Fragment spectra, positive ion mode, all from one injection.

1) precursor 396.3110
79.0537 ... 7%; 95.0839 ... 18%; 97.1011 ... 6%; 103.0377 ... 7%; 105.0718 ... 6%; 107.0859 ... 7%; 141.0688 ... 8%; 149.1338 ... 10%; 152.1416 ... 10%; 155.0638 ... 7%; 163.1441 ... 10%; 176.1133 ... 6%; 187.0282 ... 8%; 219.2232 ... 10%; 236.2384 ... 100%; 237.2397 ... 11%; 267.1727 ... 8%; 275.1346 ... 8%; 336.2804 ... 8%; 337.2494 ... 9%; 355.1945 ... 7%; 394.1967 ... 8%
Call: Ion formula probably C23H42NO4+. This scan alone may not settle the call. Elutes at 245 s.

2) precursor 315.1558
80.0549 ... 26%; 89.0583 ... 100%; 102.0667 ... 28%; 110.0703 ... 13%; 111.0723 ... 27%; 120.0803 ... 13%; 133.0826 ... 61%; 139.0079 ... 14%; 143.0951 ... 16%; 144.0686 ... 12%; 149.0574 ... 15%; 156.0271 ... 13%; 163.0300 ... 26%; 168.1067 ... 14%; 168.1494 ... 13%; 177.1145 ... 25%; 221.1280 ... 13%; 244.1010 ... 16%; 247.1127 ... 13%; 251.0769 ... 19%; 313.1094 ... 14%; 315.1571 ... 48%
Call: By mass alone: 120.0803 C8H10N+, 110.0703 C5H8N3+. Elutes at 157 s.

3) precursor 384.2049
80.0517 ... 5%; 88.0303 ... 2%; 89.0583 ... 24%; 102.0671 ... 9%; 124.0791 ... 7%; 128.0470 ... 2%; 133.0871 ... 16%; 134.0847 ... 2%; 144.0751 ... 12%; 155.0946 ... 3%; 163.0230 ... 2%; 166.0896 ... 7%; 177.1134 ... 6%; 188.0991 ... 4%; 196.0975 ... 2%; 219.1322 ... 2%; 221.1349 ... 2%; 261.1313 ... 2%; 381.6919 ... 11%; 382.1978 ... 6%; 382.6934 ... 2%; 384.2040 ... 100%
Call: By mass alone: 89.0583 C4H9O2+. Elutes at 161 s.

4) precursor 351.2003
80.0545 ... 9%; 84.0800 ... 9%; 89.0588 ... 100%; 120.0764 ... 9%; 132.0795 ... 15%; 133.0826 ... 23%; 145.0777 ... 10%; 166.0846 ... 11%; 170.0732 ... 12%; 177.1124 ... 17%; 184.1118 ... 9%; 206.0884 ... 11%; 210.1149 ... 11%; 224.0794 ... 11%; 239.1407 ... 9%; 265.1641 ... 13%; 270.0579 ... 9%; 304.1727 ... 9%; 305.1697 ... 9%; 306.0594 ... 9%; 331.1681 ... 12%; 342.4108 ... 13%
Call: By mass alone: 89.0588 C4H9O2+, 84.0800 C5H10N+. Elutes at 159 s.

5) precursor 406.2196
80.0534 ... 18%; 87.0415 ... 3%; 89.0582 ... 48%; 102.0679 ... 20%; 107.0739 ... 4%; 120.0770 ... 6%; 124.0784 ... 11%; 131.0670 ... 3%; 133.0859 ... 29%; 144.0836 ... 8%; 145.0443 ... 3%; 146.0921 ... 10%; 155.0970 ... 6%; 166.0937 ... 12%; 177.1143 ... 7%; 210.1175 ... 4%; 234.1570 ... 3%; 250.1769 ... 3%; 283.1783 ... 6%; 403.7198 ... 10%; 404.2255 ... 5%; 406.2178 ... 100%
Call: By mass alone: 133.0859 C6H13O3+. Elutes at 162 s.

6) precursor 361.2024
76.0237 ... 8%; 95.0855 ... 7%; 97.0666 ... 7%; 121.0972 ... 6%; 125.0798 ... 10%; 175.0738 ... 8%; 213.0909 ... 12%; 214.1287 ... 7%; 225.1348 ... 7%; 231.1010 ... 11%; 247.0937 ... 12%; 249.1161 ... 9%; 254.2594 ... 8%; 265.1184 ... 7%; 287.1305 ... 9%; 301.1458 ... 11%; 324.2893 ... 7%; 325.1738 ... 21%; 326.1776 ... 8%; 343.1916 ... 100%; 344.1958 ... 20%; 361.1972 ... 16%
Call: Neutral losses: H2O to 343.1916. By mass alone: 95.0855 C7H11+. Elutes at 199 s.

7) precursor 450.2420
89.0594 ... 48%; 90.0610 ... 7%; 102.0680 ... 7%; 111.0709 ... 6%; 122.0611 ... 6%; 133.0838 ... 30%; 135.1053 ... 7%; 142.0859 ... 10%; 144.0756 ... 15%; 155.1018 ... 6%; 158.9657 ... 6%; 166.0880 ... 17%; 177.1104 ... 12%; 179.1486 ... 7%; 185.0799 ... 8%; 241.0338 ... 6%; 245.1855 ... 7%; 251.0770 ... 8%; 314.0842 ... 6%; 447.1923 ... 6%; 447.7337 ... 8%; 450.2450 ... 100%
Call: By mass alone: 144.0756 C5H10N3O2+, 89.0594 C4H9O2+. Elutes at 164 s.

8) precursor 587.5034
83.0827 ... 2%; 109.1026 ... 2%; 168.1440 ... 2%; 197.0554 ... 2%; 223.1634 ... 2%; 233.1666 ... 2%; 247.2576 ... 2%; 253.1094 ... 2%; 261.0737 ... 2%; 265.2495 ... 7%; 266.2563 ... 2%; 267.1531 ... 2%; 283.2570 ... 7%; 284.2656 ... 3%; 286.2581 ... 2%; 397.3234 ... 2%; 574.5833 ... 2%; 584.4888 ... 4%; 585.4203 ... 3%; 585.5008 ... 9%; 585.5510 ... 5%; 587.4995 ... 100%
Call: Composition C36H68NaO4+; not identified further. Another ion of the same compound would help confirm this. Elutes at 555 s.

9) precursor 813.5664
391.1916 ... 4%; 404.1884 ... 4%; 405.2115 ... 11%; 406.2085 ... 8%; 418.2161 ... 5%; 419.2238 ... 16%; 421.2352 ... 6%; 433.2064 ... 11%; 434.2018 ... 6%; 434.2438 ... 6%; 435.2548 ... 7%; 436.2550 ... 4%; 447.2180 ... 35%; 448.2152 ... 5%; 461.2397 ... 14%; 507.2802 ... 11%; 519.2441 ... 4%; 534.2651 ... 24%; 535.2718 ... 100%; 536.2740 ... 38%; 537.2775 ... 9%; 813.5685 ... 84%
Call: [M+H]+ of C53H72N4O3; a weak lead is C=CC1=C(C)C2=NC1=CC1=NC(=CC3=C(C)C4=C(O)CC(=C5NC(=C2)C(C)C5CCC(=O)OCC=C(C)CCCC(C)CCCC(C)CCCC(C)C)C4=N3)C(CC)=C1C or something close to it. Elutes at 566 s.
Candidates for C53H72N4O3 [M+H]+, with the chance of each: C=CC1=C(C)C2=NC1=CC1=NC(=CC3=C(C)C4=C(O)CC(=C5NC(=C2)C(C)C5CCC(=O)OCC=C(C)CCCC(C)CCCC(C)CCCC(C)C)C4=N3)C(CC)=C1C (61%) | other (39%)

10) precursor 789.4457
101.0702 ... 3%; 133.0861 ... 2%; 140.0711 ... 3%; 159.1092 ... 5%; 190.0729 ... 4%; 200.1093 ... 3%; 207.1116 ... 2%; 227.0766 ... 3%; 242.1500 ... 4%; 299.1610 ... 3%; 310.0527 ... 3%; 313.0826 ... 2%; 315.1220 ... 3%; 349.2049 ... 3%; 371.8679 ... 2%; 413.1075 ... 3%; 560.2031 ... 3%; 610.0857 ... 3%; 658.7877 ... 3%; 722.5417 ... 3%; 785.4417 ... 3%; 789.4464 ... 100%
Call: Ion formula probably C34H70NaO18+. Another ion of the same compound would help confirm this. Elutes at 162 s.

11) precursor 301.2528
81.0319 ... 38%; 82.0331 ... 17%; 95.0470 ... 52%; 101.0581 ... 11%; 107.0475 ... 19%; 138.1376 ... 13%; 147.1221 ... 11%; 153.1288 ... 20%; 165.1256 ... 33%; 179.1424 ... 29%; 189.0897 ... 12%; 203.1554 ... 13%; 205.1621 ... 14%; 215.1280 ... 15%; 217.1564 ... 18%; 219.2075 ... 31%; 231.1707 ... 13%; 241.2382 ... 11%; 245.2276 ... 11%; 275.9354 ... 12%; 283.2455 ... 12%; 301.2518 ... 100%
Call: Ion formula probably C21H33O+. This scan alone may not settle the call. Some main peaks are unassigned, so the spectrum may be mixed. Elutes at 376 s.

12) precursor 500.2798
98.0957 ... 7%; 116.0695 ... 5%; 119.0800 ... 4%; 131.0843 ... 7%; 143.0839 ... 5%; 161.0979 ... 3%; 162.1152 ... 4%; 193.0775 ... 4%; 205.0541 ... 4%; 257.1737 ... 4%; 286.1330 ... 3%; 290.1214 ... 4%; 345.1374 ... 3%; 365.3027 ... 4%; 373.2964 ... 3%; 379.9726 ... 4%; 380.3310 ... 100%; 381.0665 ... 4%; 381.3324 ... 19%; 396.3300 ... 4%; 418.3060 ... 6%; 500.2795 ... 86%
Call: Ion formula probably C27H43NNaO4S+. Another ion of the same compound would help confirm this. Elutes at 181 s.

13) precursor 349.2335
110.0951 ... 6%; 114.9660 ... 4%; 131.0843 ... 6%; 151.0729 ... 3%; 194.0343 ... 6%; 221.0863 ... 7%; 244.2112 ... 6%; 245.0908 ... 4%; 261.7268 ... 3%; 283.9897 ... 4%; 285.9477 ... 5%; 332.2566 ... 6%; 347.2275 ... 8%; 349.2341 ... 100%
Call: Composition C19H34NaO4+; not identified further. Another ion of the same compound would help confirm this. Elutes at 284 s.

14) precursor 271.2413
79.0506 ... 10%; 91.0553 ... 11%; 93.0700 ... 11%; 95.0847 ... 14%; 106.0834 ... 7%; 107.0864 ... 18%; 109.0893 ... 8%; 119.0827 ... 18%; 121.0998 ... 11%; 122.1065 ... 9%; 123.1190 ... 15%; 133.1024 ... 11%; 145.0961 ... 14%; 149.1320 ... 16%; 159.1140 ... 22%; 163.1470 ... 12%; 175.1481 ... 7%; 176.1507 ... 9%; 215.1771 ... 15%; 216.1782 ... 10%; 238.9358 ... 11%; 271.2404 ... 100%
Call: Composition C20H31+; not identified further. Elutes at 297 s.

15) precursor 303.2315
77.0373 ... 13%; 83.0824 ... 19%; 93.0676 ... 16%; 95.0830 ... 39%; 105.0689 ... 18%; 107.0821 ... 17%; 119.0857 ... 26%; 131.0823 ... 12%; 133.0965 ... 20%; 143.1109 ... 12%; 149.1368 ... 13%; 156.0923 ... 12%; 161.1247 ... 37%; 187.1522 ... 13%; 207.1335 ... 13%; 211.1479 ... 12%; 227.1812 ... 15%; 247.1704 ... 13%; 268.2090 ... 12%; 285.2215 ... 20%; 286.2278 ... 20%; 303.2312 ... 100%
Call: Composition C20H31O2+; not identified further. Some main peaks are unassigned, so the spectrum may be mixed. Elutes at 287 s.

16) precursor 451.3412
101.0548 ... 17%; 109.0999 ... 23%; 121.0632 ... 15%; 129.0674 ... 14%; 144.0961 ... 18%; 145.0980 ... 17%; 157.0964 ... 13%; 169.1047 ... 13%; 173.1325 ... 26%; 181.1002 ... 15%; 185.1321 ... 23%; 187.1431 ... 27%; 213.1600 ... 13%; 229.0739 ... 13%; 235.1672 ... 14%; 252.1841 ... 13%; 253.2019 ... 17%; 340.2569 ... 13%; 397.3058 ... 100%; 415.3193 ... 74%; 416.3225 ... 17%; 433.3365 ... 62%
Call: Ion formula probably C27H47O5+. Elutes at 201 s.

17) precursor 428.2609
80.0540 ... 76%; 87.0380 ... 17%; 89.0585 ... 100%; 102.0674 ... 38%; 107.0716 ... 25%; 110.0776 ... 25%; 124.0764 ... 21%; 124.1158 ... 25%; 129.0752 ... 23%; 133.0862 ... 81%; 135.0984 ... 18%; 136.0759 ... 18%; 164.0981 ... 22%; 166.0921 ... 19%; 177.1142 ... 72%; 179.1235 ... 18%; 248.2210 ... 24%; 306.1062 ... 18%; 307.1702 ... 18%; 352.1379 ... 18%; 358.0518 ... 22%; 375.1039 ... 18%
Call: By mass alone: 136.0759 C8H10NO+, 133.0862 C6H13O3+, 89.0585 C4H9O2+. Elutes at 164 s.

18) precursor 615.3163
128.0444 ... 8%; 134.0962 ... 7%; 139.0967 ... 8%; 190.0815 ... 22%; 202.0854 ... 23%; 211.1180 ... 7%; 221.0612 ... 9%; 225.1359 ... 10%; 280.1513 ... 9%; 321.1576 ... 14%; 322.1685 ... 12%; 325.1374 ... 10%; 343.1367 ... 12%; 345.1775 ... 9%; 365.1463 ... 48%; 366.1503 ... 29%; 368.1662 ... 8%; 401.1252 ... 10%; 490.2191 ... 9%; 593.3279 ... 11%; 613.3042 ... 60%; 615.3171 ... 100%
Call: Ion C33H44N4NaO6+, likely [M+Na]+ of C33H44N4O6; structure open. Likely class: Tetrapyrroles and derivatives. Another ion of the same compound would help confirm this. Elutes at 172 s.

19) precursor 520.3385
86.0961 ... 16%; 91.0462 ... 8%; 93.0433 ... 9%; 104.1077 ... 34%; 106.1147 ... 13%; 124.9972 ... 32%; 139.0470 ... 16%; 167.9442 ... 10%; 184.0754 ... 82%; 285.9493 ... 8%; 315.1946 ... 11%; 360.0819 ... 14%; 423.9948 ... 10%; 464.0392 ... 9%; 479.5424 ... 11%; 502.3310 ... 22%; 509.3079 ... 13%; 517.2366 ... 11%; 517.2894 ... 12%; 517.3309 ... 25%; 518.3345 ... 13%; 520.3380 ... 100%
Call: A weak lead: LPC 18:2, C26H50NO7P, [M+H]+. Elutes at 275 s.

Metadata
Source: Homo sapiens
Instrument: maXis
Material: feces
Clinical group: healthy
Extract: methanol-water (1:1)
Method: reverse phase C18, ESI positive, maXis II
Study: twin study
